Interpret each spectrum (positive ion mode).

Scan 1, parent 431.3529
85.1005|5 = C6H13+
123.0810|5 = C8H11O+
151.0720|16
161.0621|5
165.0558|8
165.0895|5
166.0948|5
167.0706|62 = C9H11O3+
168.0744|8
175.0753|6 = C11H11O2+
177.0915|6 = C11H13O2+
189.1288|7
193.0844|6 = C11H13O3+
203.1055|5 = C13H15O2+
207.1040|12
217.1256|4
221.1178|10 = C13H17O3+
235.1358|7
403.3628|4
413.3460|4
429.3751|10
431.3544|100 = C28H47O3+ (precursor)
Result: Ion formula probably C28H47O3+. Eluted at 529 s.

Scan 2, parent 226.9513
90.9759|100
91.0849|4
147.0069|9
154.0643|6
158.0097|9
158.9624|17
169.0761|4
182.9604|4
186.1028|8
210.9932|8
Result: Probably not a sample metabolite as such: salt cluster ion, C3HO4F3Na3+. This scan alone may not settle the call. Eluted at 601 s.

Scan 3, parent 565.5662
167.1075|1
281.2957|17 = C18H37N2+
282.2801|38 = C18H36NO+
283.2807|7
299.3069|33 = C18H39N2O+
300.3077|4
309.3276|13 = C20H41N2+
310.3113|40 = C20H40NO+
311.3153|10
327.3365|29 = C20H43N2O+
328.3394|5
565.5671|100 = C36H73N2O2+ (precursor)
Result: Likely N-[2-(hexadecanoylamino)ethyl]octadecanamide, CCCCCCCCCCCCCCCCCC(=O)NCCNC(=O)CCCCCCCCCCCCCCC or a close isomer (C36H72N2O2, [M+H]+). Eluted at 573 s.
Possible structures for C36H72N2O2 [M+H]+ (probability): N-[2-(hexadecanoylamino)ethyl]octadecanamide, CCCCCCCCCCCCCCCCCC(=O)NCCNC(=O)CCCCCCCCCCCCCCC: 0.73; other: 0.27

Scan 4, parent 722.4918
147.1208|5
251.0474|15
252.0552|4
327.0771|46 = C18H16O4P+
328.0842|11 = C18H17O4P+•
363.1723|6
383.1422|30
384.1505|3
439.2035|53 = C26H32O4P+
440.2062|11
495.2668|92 = C30H40O4P+
496.2736|31 = C30H41O4P+•
497.2746|9
551.3251|23 = C34H48O4P+
552.3298|8
607.3952|32
608.3872|14 = C37H55NO4P+
663.4551|100 = C42H64O4P+
664.4584|48
665.4584|12
685.4357|68
686.4442|24 = C44H63O4P+•
Result: Ion formula probably C44H69NO5P+. Eluted at 596 s.

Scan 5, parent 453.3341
111.0527|8
123.0470|14
123.1349|10
124.0862|9
133.0227|7
143.0787|5
152.0833|9
179.0778|6
187.0369|100 = C9H8NaO3+
188.0388|14
205.0436|7
209.0762|7
225.0140|8
264.1607|8
277.1774|6 = C15H26NaO3+
284.0869|6
310.3112|7
323.1873|7
331.1865|8
451.2823|4
453.3351|56 = C28H46NaO3+ (precursor)
Result: Ion formula probably C28H46NaO3+. Another ion of the same compound would help confirm this. Eluted at 529 s.

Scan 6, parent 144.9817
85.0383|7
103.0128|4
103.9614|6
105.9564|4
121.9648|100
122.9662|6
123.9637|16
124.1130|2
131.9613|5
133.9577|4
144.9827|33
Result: Reads as inorganic or metal-containing ion. Eluted at 600 s.

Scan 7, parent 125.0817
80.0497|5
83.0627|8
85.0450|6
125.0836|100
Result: Ion formula probably C5H9N4+. This scan alone may not settle the call. Eluted at 597 s.

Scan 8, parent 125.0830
83.0606|14 = C4H7N2+
107.0638|7
116.9737|6
125.0848|100
Result: Ion formula probably C5H9N4+. This scan alone may not settle the call. Eluted at 597 s.

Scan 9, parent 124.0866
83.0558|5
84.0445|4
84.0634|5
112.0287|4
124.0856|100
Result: Likely formula C6H9N3 ([M+H]+, ion C6H10N3+). Eluted at 524 s.

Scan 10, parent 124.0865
83.0605|4 = C4H7N2+
95.0859|3
124.0860|100 = C6H10N3+ (precursor)
Result: Composition C6H10N3+; not identified further. This scan alone may not settle the call. Eluted at 547 s.
